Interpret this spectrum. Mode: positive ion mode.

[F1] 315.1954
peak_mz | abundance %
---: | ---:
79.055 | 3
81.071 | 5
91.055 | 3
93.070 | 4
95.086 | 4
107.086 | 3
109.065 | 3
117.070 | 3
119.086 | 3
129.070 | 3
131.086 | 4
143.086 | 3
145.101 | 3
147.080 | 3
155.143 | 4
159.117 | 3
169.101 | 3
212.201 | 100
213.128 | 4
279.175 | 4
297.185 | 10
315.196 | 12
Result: Best ion formula, uncertain: C20H27O3+. Much of the strong signal is not assigned to this ion. tR 7.1 min.

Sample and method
Organism: Pseudo-nitzschia australis
Instrument: Q Exactive
Material: cell extract
Method: Q Exactive, positive mode, top5 DDA
Extract: 20% methanol
Title: Pseudonitzschia Cell Extracts 191228
